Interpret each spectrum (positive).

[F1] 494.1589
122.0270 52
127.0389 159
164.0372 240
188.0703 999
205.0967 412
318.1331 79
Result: By mass alone: 127.0389 C6H7O3+. Formula candidates: C22H28N3O8S+, score 0.11. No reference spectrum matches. RT 8.3 min.

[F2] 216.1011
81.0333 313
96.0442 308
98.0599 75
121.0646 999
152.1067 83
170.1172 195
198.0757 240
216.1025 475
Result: C13H14NO2+; most likely C13H13NO2 as [M+H]+. No structure assigned. (p = 0.81). RT 7.9 min.
Annotated peaks: m/z 81.0333 C5H5O+; m/z 96.0442 C5H6NO+; m/z 98.0599 C5H8NO+; m/z 121.0646 C8H9O+; m/z 216.1025 C13H14NO2+ precursor

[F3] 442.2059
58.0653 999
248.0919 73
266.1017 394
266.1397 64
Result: Best ion formula, uncertain: C21H32NO9+. (p = 0.66). RT 8.1 min.
Annotated peaks: m/z 58.0653 C3H8N+; m/z 248.0919 C13H14NO4+; m/z 266.1017 C13H16NO5+

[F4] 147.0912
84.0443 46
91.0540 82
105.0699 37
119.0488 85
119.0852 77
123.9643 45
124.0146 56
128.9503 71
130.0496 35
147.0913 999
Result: Best ion formula, uncertain: C9H11N2+. RT 7.9 min.

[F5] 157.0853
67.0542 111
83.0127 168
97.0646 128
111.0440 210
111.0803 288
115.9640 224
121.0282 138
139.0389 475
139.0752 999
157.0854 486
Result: C8H13O3+; most likely C8H12O3 as [M+H]+. No structure assigned. (p = 0.82). RT 7.9 min.
Annotated peaks: m/z 67.0542 C5H7+; m/z 83.0127 C4H3O2+; m/z 97.0646 C6H9O+; m/z 111.0440 C6H7O2+; m/z 111.0803 C7H11O+; m/z 139.0752 C8H11O2+; m/z 157.0854 C8H13O3+ precursor

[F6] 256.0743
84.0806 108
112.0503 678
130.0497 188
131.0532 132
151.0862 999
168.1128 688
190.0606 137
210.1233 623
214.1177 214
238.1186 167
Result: By mass alone: 168.1128 C8H14N3O+, 151.0862 C8H11N2O+, 130.0497 C5H8NO3+, 112.0503 C4H6N3O+, 84.0806 C5H10N+. Formula candidates: C10H14N3O3S+, score 0.36. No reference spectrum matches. RT 7.9 min.

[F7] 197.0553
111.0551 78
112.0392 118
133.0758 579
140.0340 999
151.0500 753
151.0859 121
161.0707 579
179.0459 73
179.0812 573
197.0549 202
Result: [M+H]+ of C8H8N2O4; best candidate, uncertain: 2-[(3-hydroxypyridine-2-carbonyl)amino]acetic acid, O=C(O)CNC(=O)c1ncccc1O. Likely class: Carboxylic acids and derivatives. (p = 0.54). RT 8.1 min.
Annotated peaks: m/z 111.0551 C5H7N2O+; m/z 112.0392 C5H6NO2+; m/z 140.0340 C6H6NO3+; m/z 151.0500 C7H7N2O2+; m/z 197.0549 C8H9N2O4+ precursor
Candidates for C8H8N2O4 [M+H]+, with the chance of each: 2-[(3-hydroxypyridine-2-carbonyl)amino]acetic acid, O=C(O)CNC(=O)c1ncccc1O 54%; none of these 46%

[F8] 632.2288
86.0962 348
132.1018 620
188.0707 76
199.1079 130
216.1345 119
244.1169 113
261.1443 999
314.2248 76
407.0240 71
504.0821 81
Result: By mass alone: 132.1018 C6H14NO2+, 86.0962 C5H12N+. Commonly read as 86.0962 (leucine or isoleucine immonium), though other structures fit. Formula: undetermined. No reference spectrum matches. RT 8.2 min.

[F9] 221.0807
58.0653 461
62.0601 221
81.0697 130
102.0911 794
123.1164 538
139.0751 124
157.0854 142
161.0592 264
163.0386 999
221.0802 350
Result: Best ion formula, uncertain: C12H13O4+. RT 8.0 min.

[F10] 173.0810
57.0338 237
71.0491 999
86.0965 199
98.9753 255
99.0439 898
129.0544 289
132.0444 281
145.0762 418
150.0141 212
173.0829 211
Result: By mass alone: 145.0762 C9H9N2+, 129.0544 C6H9O3+, 99.0439 C5H7O2+, 71.0491 C4H7O+, 57.0338 C3H5O+. Formula: undetermined. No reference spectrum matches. RT 8.1 min.

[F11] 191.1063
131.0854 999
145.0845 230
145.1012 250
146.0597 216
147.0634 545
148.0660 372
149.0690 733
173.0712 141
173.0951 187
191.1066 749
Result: Composition C12H15O2+; not identified further. Possibly formed in the source. RT 8.2 min.

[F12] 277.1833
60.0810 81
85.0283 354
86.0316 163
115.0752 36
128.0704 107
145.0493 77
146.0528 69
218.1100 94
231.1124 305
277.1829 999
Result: Composition C13H26NO5+; not identified further. What was isolated is the M+1 isotope of that ion. RT 8.2 min.

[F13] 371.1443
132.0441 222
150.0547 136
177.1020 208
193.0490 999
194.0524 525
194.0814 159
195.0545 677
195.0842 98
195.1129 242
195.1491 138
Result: Losses from the precursor: C6H8O6 to 195.1129. Formula candidates: C16H23N2O8+, score 0.43. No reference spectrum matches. RT 8.1 min.

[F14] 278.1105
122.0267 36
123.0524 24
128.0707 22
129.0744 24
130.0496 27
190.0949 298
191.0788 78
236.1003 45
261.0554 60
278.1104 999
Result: C11H17N3NaO4+; most likely C11H17N3O4 as [M+Na]+. No structure assigned. (p = 0.72). RT 7.9 min.
Annotated peaks: m/z 123.0524 C4H8N2NaO+; m/z 128.0707 C6H10NO2+; m/z 130.0496 C5H8NO3+; m/z 190.0949 C8H13N3NaO+; m/z 191.0788 C8H12N2NaO2+; m/z 236.1003 C9H15N3NaO3+; m/z 278.1104 C11H17N3NaO4+ precursor

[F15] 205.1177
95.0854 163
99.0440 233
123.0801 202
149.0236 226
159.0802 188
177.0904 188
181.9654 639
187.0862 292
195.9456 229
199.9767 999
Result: Best ion formula, uncertain: C8H17N2O4+. Another ion of the same compound would help confirm this. RT 8.1 min.

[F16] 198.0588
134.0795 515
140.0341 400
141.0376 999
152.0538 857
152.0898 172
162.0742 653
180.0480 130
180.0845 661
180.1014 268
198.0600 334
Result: Composition C8H9N2O4+; not identified further. What was isolated is the M+1 isotope of that ion. RT 8.1 min.

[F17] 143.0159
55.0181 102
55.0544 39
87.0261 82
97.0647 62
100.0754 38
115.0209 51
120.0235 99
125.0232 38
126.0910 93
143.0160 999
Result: Losses from the precursor: CO to 115.0209. By mass alone: 55.0544 C4H7+, 55.0181 C3H3O+. Formula: undetermined. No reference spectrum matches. RT 8.0 min.

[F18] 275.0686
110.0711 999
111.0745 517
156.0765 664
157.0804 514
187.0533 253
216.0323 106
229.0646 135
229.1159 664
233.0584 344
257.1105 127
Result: Losses from the precursor: C2H2O to 233.0584. By mass alone: 110.0711 C5H8N3+. Commonly read as 110.0711 (histidine immonium), though other structures fit. Formula: undetermined. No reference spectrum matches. RT 8.0 min.

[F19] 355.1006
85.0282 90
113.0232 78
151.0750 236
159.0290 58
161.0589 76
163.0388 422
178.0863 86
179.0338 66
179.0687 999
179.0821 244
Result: Losses from the precursor: C6H8O6 to 179.0687. By mass alone: 113.0232 C5H5O3+, 85.0282 C4H5O2+. Formula candidates: C10H20N4O8P+, score 0.38. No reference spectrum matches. RT 8.0 min.

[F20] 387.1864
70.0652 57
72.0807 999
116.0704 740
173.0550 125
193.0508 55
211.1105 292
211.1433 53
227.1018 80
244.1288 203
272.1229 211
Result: C16H27N4O7+; most likely C16H26N4O7 as [M+H]+. No structure assigned. (p = 0.89). RT 8.0 min.
Annotated peaks: m/z 70.0652 C4H8N+; m/z 72.0807 C4H10N+; m/z 116.0704 C5H10NO2+; m/z 173.0550 C6H9N2O4+; m/z 211.1433 C11H19N2O2+; m/z 227.1018 C10H15N2O4+; m/z 244.1288 C10H18N3O4+; m/z 272.1229 C11H18N3O5+
Candidates for C16H26N4O7 [M+H]+, with the chance of each: CC(C)C(NC(=O)C(CC(=O)O)NC(=O)CN)C(=O)N1CCCC1C(=O)O (in silico) 14%; none of these 86%

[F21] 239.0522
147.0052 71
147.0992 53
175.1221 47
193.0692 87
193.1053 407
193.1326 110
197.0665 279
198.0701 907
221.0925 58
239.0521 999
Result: Composition C9H12NaO6+; not identified further. Another ion of the same compound would help confirm this. Some main peaks are unassigned, so the spectrum may be mixed. RT 7.8 min.

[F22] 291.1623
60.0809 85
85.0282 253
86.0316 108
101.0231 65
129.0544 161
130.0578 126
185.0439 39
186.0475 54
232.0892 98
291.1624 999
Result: C13H24NO6+; most likely C13H23NO6 as [M+H]+. No structure assigned. What was isolated is the M+1 isotope of that ion. (p = 0.70). RT 8.3 min.

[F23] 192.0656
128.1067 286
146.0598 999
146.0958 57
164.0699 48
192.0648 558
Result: C10H10NO3+; most likely C10H9NO3 as [M+H]+. No structure assigned. (p = 0.88). RT 8.2 min.
Annotated peaks: m/z 146.0598 C9H8NO+; m/z 164.0699 C9H10NO2+; m/z 192.0648 C10H10NO3+ precursor
Candidates for C10H9NO3 [M+H]+, with the chance of each: (2-oxo-2,3-dihydro-1H-indol-3-yl)acetic acid, O=C(O)CC1C(O)=Nc2ccccc21 10%; none of these 90%

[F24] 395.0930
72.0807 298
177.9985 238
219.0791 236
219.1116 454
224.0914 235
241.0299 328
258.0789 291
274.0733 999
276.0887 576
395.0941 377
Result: By mass alone: 72.0807 C4H10N+. Formula candidates: C14H23N2O7S2+, score 0.42; C17H20ClN4O3S+, score 0.13; C16H20N4O4PS+, score 0.08. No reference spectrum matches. RT 7.9 min.

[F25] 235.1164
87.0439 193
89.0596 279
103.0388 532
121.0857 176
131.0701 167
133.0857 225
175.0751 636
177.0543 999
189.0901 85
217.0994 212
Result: Losses from the precursor: C6H10O4 to 89.0596. By mass alone: 133.0857 C6H13O3+, 131.0701 C6H11O3+, 121.0857 C5H13O3+, 103.0388 C4H7O3+, 89.0596 C4H9O2+, 87.0439 C4H7O2+. Commonly read as 133.0857 (polyethylene glycol unit), 89.0596 (polyethylene glycol unit), though other structures fit. Formula: undetermined. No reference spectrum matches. RT 8.2 min.

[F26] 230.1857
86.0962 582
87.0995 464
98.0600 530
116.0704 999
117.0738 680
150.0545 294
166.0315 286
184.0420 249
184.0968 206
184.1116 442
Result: Best ion formula, uncertain: C11H24N3O2+. RT 7.8 min.

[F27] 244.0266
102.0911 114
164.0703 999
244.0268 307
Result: Best ion formula, uncertain: C9H10NO5S+. (p = 0.51). RT 7.9 min.
Annotated peaks: m/z 164.0703 C9H10NO2+; m/z 244.0268 C9H10NO5S+ precursor
Candidates for C9H9NO5S [M+H]+, with the chance of each: 8b-amino-2,2-dioxo-4H-indeno[1,2-d][1,3,2]dioxathiol-3a-ol, NC12OS(=O)(=O)OC1(O)Cc1ccccc12 14%; none of these 86%

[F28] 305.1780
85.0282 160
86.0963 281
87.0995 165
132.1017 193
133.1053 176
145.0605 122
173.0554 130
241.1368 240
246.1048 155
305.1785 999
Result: Losses from the precursor: C3H9N to 246.1048. By mass alone: 132.1017 C6H14NO2+, 86.0963 C5H12N+, 85.0282 C4H5O2+. Commonly read as 86.0963 (leucine or isoleucine immonium), though other structures fit. Formula: undetermined. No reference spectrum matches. RT 8.1 min.

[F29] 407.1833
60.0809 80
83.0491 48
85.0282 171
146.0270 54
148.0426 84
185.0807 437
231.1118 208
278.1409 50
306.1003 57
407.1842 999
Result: Losses from the precursor: C5H7NO3 to 278.1409. By mass alone: 85.0282 C4H5O2+, 83.0491 C5H7O+, 60.0809 C3H10N+. Commonly read as 85.0282 (the acylcarnitine marker), though other structures fit. Formula candidates: C17H31N2O7S+, score 0.09. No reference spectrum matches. RT 8.2 min.

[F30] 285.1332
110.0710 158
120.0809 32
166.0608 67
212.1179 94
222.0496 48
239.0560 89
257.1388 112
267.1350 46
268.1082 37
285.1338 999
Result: [M+H]+ of C15H16N4O2; a weak lead is CYCLO(-HIS-PHE), O=C1NC(Cc2cnc[nH]2)C(=O)NC1Cc1ccccc1 or something close to it. Likely class: Carboxylic acids and derivatives. (p = 0.67). RT 7.8 min.
Annotated peaks: m/z 110.0710 C5H8N3+; m/z 120.0809 C8H10N+; m/z 166.0608 C7H8N3O2+; m/z 212.1179 C13H14N3+; m/z 257.1388 C14H17N4O+; m/z 268.1082 C15H14N3O2+; m/z 285.1338 C15H17N4O2+ precursor
Candidates, with the chance of each: CYCLO(-HIS-PHE), O=C1NC(Cc2cnc[nH]2)C(=O)NC1Cc1ccccc1 as [M+H]+ 67%; Phe-his, NC(Cc1ccccc1)C(=O)NC(Cc1cnc[nH]1)C(=O)O as [M+H-H2O]+ 9%; none of these 24%

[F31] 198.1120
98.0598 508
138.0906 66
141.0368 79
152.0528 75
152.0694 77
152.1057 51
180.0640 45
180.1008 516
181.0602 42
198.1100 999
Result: Losses from the precursor: H2O to 180.1008, C2H6O to 152.0694, C2H4O2 to 138.0906. Formula candidates: C10H16NO3+, score 0.88. The first would be C10H15NO3 as [M+H]+. Assuming C10H16NO3+: assigned ions: 180.1008 C10H14NO2+, 138.0906 C8H12NO+, 98.0598 C5H8NO+. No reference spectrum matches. RT 8.0 min.

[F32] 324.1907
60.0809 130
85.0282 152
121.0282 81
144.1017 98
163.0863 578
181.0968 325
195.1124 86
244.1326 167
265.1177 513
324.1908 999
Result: Best ion formula, uncertain: C16H26N3O4+. (p = 0.51). RT 8.3 min.
Annotated peaks: m/z 60.0809 C3H10N+; m/z 85.0282 C4H5O2+; m/z 121.0282 C7H5O2+; m/z 144.1017 C7H14NO2+; m/z 163.0863 C9H11N2O+; m/z 181.0968 C9H13N2O2+; m/z 195.1124 C10H15N2O2+; m/z 244.1326 C15H18NO2+; m/z 265.1177 C13H17N2O4+; m/z 324.1908 C16H26N3O4+ precursor

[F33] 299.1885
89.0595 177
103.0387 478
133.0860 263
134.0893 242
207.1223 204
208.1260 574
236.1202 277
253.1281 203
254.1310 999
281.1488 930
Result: Best ion formula, uncertain: C12H28NO7+. What was isolated is the M+1 isotope of that ion. RT 8.1 min.

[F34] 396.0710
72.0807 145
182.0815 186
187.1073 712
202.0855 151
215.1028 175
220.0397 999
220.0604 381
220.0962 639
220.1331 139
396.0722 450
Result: Losses from the precursor: C6H8O6 to 220.0397. By mass alone: 72.0807 C4H10N+. Formula candidates: C14H20Cl2N3O6+, score 0.15. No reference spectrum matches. RT 8.3 min.

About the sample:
Organism: Homo sapiens
Treatment: smokers
Material: urine
Method: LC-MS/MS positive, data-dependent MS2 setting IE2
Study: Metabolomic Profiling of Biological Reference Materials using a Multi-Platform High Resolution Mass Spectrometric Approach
